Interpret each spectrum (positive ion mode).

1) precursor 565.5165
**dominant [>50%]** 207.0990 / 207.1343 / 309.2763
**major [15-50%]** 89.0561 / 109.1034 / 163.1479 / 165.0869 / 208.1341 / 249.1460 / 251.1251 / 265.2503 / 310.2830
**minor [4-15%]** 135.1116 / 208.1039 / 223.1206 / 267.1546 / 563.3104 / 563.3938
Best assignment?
Ion formula probably C36H69O4+. Much of the strong signal is not assigned to this ion. It comes off at 543 s.

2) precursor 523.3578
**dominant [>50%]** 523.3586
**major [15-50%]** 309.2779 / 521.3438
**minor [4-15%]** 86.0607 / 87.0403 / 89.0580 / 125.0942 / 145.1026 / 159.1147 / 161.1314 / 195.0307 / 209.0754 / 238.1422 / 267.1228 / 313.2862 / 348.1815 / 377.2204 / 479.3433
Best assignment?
Ion formula probably C28H52NaO7+. This scan alone may not settle the call. It comes off at 544 s.

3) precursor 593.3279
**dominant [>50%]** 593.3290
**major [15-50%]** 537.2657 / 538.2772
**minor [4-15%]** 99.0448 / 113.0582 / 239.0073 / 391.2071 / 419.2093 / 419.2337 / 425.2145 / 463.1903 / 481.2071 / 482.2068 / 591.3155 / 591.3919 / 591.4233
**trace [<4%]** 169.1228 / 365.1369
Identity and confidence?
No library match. No formula scored well. Mass differences fit C4H8 to 537.2657. It comes off at 544 s.

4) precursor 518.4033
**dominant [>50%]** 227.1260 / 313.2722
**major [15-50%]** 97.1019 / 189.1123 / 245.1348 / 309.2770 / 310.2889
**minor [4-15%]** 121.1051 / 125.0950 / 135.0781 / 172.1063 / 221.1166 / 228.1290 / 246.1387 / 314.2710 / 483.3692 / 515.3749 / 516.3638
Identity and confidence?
Ion formula probably C28H56NO7+. (p = 0.80). It comes off at 545 s.
Peak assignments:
97.1019 C7H13+
125.0950 C8H13O+
189.1123 C9H17O4+
221.1166 C13H17O3+
227.1260 C12H19O4+
309.2770 C20H37O2+
313.2722 C19H37O3+
483.3692 C28H51O6+

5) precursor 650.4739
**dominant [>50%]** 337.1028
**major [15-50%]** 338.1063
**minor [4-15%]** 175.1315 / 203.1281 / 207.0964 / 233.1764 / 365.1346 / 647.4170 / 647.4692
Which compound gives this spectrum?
Ion formula probably C34H69NO8P+. This scan alone may not settle the call. (p = 0.80). It comes off at 547 s.
Peak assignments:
175.1315 C9H19O3+
203.1281 C10H19O4+
337.1028 C13H22O8P+

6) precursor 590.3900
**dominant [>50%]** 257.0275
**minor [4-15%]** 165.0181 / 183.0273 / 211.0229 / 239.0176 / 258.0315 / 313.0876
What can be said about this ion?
Ion formula probably C30H56NO10+. (p = 0.69). It comes off at 550 s.
Peak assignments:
165.0181 C8H5O4+
183.0273 C8H7O5+
211.0229 C9H7O6+
239.0176 C10H7O7+
257.0275 C10H9O8+

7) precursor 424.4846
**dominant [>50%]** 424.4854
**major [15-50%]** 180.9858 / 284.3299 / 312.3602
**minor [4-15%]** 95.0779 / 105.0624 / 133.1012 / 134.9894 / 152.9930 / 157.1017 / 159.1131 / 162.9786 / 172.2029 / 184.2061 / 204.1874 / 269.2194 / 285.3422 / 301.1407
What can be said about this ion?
Composition C29H62N+; not identified further. This scan alone may not settle the call. It comes off at 551 s.

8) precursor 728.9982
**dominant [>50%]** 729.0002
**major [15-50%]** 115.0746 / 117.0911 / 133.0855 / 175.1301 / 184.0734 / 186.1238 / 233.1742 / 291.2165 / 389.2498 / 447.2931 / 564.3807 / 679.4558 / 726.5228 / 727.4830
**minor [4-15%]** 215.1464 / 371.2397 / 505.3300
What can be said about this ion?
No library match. No formula scored well. By mass alone: 133.0855 C6H13O3+, 117.0911 C6H13O2+. Commonly read as 133.0855 (polyethylene glycol unit), though other structures fit. It comes off at 555 s.

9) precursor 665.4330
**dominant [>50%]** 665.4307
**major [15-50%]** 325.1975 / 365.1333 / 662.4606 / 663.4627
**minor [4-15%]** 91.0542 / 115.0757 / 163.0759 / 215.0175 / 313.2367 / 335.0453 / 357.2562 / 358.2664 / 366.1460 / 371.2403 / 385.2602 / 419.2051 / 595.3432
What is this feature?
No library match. No formula scored well. By mass alone: 115.0757 C6H11O2+, 91.0542 C7H7+. Commonly read as 91.0542 (benzyl or tropylium), though other structures fit. It comes off at 556 s.

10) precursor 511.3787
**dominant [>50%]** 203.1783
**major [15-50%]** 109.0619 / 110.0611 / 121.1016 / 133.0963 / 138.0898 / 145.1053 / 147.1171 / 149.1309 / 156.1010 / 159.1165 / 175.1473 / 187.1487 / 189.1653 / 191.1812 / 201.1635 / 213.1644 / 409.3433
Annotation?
Ion formula probably C33H51O4+. This scan alone may not settle the call. It comes off at 558 s.

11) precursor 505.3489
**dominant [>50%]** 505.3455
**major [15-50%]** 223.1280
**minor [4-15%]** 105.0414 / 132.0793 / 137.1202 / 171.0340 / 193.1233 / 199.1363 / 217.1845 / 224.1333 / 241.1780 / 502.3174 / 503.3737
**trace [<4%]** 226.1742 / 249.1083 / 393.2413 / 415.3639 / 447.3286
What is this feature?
Ion formula probably C28H50NaO6+. This scan alone may not settle the call. It comes off at 562 s.

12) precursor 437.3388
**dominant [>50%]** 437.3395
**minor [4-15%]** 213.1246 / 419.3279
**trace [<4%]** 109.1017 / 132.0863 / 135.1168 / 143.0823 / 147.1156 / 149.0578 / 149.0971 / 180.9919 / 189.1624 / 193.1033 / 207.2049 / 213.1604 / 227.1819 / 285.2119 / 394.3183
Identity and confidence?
Ion formula probably C30H45O2+. It comes off at 563 s.

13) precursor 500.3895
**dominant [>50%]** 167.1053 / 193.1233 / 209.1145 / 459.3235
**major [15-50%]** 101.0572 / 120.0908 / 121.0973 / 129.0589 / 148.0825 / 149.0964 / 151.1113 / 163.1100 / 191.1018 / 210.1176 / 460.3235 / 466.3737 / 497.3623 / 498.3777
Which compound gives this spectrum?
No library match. No formula scored well. By mass alone: 151.1113 C10H15O+, 149.0964 C10H13O+. It comes off at 564 s.

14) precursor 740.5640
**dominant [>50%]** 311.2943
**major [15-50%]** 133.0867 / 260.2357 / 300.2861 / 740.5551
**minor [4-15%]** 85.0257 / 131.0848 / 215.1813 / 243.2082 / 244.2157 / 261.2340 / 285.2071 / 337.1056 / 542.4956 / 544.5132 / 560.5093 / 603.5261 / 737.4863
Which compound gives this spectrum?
Ion formula probably C42H78NO9+. This scan alone may not settle the call. (p = 0.76). It comes off at 564 s.
Peak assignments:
131.0848 C10H11+
260.2357 C18H30N+
285.2071 C19H27NO+•
311.2943 C20H39O2+

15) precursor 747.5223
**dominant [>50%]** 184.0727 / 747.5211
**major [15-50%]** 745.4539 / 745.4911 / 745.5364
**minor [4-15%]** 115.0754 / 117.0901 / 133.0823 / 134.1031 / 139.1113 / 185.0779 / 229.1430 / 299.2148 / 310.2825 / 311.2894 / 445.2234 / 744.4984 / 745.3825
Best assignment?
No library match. No formula scored well. By mass alone: 139.1113 C9H15O+, 115.0754 C6H11O2+. It comes off at 565 s.

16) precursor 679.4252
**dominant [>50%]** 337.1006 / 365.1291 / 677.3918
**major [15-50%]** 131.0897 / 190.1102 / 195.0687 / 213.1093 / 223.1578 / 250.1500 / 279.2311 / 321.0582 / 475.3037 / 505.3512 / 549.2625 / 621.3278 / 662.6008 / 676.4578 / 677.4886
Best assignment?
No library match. No formula scored well. It comes off at 566 s.

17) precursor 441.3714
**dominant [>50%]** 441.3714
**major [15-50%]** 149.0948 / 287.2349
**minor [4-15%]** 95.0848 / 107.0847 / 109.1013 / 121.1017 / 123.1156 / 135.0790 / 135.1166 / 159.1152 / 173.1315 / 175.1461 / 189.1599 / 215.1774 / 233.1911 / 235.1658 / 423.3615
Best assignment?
Composition C30H49O2+; not identified further. This scan alone may not settle the call. (p = 0.97). It comes off at 568 s.
Peak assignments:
95.0848 C7H11+
107.0847 C8H11+
109.1013 C8H13+
121.1017 C9H13+
123.1156 C9H15+
135.1166 C10H15+
149.0948 C10H13O+
173.1315 C13H17+
287.2349 C20H31O+
423.3615 C30H47O+
441.3714 precursor
Chance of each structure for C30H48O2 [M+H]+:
13% 11-oxo-alpha-amyrin, CC1CCC2(C)CCC3(C)C(=CC(=O)C4C5(C)CCC(O)C(C)(C)C5CCC43C)C2C1C
87% other

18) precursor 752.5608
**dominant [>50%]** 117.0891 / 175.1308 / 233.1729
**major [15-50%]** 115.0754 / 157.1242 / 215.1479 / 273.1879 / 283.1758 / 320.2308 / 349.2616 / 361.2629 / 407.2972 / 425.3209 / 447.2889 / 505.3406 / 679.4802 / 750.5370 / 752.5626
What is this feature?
Ion formula probably C43H79NO7P+. This scan alone may not settle the call. It comes off at 568 s.

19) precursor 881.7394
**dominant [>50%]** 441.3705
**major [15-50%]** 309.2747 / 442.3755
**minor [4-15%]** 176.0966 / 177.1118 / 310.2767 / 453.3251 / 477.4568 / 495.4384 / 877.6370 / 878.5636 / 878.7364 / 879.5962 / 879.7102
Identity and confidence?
Ion formula probably C60H97O4+. This scan alone may not settle the call. (p = 0.80). It comes off at 568 s.
Peak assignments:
441.3705 C30H49O2+
495.4384 C31H59O4+

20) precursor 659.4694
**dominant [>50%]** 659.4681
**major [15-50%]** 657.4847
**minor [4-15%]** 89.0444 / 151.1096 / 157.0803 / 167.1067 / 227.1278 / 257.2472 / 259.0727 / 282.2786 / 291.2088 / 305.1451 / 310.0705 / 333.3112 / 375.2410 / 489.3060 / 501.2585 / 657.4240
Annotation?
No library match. No formula scored well. By mass alone: 167.1067 C10H15O2+. It comes off at 568 s.

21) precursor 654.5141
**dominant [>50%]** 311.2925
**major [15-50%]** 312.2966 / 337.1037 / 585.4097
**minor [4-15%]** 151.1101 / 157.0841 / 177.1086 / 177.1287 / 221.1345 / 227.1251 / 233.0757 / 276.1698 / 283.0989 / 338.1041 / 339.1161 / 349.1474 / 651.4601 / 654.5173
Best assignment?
Ion formula probably C34H72NO10+. This scan alone may not settle the call. (p = 0.72). It comes off at 569 s.
Peak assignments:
311.2925 C20H39O2+
654.5173 precursor
Chance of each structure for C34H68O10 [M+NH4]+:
24% CCCCCCCCCCCCCCCCCC(=O)OCCOCCOCCOCCOCCOCCOCCOCCO
76% other

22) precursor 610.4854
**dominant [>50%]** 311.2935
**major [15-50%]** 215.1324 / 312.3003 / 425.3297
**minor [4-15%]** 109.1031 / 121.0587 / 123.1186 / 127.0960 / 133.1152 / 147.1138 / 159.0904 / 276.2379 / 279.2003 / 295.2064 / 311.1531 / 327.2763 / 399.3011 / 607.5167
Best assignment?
Ion formula probably C32H68NO9+. This scan alone may not settle the call. (p = 0.73). It comes off at 572 s.
Peak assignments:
311.2935 C20H39O2+
Chance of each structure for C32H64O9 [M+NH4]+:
36% CCCCCCCCCCCCCCCCCC(=O)OCCOCCOCCOCCOCCOCCOCCO
64% other

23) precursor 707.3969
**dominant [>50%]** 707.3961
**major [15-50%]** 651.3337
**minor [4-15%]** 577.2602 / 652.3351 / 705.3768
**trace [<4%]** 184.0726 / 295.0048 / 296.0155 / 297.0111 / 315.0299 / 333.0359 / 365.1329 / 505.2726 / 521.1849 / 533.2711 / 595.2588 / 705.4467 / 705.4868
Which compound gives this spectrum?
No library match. No formula scored well. Mass differences fit C4H8 to 651.3337. It comes off at 575 s.

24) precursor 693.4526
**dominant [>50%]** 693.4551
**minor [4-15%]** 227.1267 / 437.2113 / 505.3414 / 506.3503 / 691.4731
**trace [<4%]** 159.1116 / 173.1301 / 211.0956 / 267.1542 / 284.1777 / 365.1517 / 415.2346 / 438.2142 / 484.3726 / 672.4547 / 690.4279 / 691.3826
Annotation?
Composition C37H66NaO10+; not identified further. This scan alone may not settle the call. It comes off at 575 s.

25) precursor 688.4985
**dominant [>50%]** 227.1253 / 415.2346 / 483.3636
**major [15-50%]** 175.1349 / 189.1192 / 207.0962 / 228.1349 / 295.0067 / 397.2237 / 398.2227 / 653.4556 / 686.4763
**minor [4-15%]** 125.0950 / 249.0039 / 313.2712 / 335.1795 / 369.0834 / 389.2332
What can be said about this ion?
Composition C37H70NO10+; not identified further. This scan alone may not settle the call. It comes off at 575 s.

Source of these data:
Source: Homo sapiens
Instrument: maXis
Study design: Swab samples from pediatric cystic fibrosis patients were profiled by LC-MS/MS for metabolomics.
Clinical group: pediatric cystic fibrosis
Method: maXis LC-MS/MS
Title: Pediatric CF samples
